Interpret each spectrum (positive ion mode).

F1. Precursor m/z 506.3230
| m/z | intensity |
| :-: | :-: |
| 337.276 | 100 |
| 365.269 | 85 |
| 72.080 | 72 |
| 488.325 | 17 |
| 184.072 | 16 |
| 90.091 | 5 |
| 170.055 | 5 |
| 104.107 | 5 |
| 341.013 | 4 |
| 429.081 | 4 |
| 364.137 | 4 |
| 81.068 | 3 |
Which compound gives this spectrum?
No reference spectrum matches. Formula candidates: C32H44NO4+ (score 0.25, explains 77%); C25H49NO7P+ (score 0.20, explains 79%). Fragments with one fitting formula: 90.091 C4H12NO+, 72.080 C4H10N+. tR 2.6 min.

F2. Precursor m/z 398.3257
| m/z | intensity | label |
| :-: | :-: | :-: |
| 85.028 | 100 | C4H5O2+ |
| 398.328 | 99 | precursor |
| 339.257 | 11 |  |
| 73.076 | 11 |  |
| 357.291 | 6 |  |
| 144.100 | 5 | C7H14NO2+ |
| 60.080 | 5 | C3H10N+ |
| 121.100 | 4 | C9H13+ |
| 155.154 | 4 |  |
| 135.113 | 4 |  |
| 81.071 | 3 |  |
| 283.198 | 3 |  |
| 97.099 | 3 |  |
| 163.155 | 3 |  |
Best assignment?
Ion formula probably C23H44NO4+. tR 2.6 min.

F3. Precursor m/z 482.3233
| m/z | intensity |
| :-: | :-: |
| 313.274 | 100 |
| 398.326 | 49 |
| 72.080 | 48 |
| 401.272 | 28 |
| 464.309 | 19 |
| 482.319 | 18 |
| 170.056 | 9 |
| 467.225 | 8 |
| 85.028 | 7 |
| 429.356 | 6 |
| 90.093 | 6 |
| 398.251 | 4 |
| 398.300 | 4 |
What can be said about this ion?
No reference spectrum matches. Formula candidates: C23H49NO7P+ (score 0.18, explains 88%). Fragments with one fitting formula: 90.093 C4H12NO+, 72.080 C4H10N+. tR 2.6 min.

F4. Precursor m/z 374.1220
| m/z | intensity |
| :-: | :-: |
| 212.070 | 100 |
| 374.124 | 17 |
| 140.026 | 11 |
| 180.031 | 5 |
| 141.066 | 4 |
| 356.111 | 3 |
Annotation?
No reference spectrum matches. No formula scored well. Neutral losses: C6H10O5 to 212.070. tR 2.6 min.

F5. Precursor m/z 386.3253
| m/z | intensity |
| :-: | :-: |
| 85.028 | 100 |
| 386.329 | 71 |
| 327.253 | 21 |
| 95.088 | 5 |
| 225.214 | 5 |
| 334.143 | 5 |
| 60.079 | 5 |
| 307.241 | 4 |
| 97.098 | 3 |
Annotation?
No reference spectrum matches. Formula candidates: C22H44NO4+ (score 0.76, explains 56%). If right, neutral C22H43NO4, [M+H]+. Under C22H44NO4+: main product ions: 327.253 C19H35O4+, 85.028 C4H5O2+, 60.079 C3H10N+. Neutral losses: C3H9N to 327.253. tR 2.7 min.

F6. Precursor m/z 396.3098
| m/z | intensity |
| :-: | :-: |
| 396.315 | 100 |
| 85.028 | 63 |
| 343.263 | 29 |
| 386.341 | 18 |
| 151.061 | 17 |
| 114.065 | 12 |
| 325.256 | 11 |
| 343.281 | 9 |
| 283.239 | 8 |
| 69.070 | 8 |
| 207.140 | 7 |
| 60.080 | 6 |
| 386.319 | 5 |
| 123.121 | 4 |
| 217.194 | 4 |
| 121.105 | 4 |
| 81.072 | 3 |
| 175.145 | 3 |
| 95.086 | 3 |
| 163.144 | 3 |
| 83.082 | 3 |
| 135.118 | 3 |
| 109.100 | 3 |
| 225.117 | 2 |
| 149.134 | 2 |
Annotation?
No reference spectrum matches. Formula candidates: C23H42NO4+ (score 0.51, explains 60%). Under C23H42NO4+: fragments: 343.281 C20H39O4+, 343.263 C23H35O2+, 283.239 C21H31+, 217.194 C16H25+, 109.100 C8H13+, 95.086 C7H11+, 85.028 C4H5O2+, 69.070 C5H9+, 60.080 C3H10N+. tR 2.7 min.

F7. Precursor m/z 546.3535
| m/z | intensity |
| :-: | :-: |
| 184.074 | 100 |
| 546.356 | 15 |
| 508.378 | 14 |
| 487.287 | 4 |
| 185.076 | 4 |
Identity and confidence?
Ion C28H53NO7P+, likely [M+H]+ of C28H52NO7P; structure open. Class: Glycerophospholipids. tR 2.7 min.

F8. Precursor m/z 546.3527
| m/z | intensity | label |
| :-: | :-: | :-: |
| 184.074 | 100 |  |
| 487.284 | 50 | C25H44O7P+ |
| 546.358 | 48 | precursor |
| 146.981 | 8 |  |
| 341.310 | 7 |  |
| 544.342 | 6 |  |
| 485.260 | 5 |  |
Annotation?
Ion C28H53NO7P+, likely [M+H]+ of C28H52NO7P; structure open. Class: Glycerophospholipids. tR 2.7 min.

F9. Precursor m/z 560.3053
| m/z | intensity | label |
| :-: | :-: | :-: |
| 501.239 | 100 | C23H43KO7P+ |
| 560.309 | 57 | precursor |
| 502.335 | 29 |  |
| 162.954 | 17 | C2H5KO4P+ |
| 443.255 | 15 |  |
| 114.065 | 9 |  |
| 86.095 | 5 | C5H12N+ |
| 502.298 | 4 |  |
| 501.271 | 4 |  |
| 487.279 | 4 |  |
| 339.288 | 3 |  |
Which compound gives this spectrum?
Tentatively the lipid LPC 18:1 (C26H52NO7P, [M+K]+). tR 2.7 min.

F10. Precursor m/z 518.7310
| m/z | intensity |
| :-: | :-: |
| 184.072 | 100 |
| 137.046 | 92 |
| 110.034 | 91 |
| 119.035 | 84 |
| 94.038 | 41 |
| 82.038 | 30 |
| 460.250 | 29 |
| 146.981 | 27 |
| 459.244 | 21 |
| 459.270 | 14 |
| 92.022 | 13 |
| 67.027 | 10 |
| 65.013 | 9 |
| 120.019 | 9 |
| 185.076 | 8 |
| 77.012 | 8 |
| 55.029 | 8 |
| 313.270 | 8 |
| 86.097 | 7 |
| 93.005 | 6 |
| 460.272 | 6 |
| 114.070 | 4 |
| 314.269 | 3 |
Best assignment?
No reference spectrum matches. No formula scored well. Fragments with one fitting formula: 86.097 C5H12N+, 82.038 C3H4N3+, 67.027 C3H3N2+, 55.029 C2H3N2+. tR 2.7 min.

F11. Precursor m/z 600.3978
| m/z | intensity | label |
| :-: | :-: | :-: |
| 542.318 | 100 | C28H49NO7P+ |
| 483.249 | 40 |  |
| 576.401 | 22 |  |
| 184.073 | 16 |  |
| 262.054 | 15 |  |
| 104.106 | 12 | C5H14NO+ |
| 582.393 | 10 | C32H57NO6P+ |
| 558.376 | 8 |  |
| 576.383 | 5 |  |
| 146.988 | 3 |  |
What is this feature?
Ion formula probably C32H59NO7P+. tR 2.7 min.

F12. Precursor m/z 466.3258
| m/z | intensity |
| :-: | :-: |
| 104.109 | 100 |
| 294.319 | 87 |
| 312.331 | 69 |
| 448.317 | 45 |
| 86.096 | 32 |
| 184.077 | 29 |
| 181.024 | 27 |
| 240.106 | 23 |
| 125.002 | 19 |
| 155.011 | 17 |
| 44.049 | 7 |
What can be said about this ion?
Composition C23H49NO6P+; not identified further. tR 2.8 min.

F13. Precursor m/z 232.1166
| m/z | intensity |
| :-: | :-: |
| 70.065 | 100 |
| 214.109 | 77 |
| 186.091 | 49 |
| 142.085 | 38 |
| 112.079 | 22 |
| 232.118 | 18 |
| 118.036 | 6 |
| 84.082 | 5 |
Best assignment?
Ion formula probably C10H18NO5+. This spectrum alone may not be enough to confirm it. tR 2.8 min.

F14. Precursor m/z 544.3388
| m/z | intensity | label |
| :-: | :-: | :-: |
| 184.073 | 100 |  |
| 544.344 | 42 |  |
| 104.106 | 14 | C5H14NO+ |
| 526.332 | 10 |  |
| 524.372 | 6 |  |
What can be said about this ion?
Composition C26H52NNaO7P+; not identified further. Class: Glycerophospholipids. This ion alone may not settle the call. tR 2.8 min.

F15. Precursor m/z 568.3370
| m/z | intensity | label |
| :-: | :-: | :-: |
| 568.341 | 100 | precursor |
| 184.072 | 65 |  |
| 550.385 | 41 |  |
| 104.106 | 36 | C5H14NO+ |
| 550.333 | 17 |  |
| 509.261 | 9 | C27H42O7P+ |
| 532.374 | 6 |  |
Identity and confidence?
Likely the lipid LPC 22:6 (C30H50NO7P, [M+H]+). tR 2.8 min.

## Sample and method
Preparation in this study: UPLC-QTOF-MS of vinegar, positive mode.
Study design: Metabolites in vinegar were profiled by UPLC-QTOF-MS.
Run type: pooled QC
Method: positive mode UPLC-QTOF
Title: Analysis of metabolites in vinegar using UPLC-Qtof-MS
Repository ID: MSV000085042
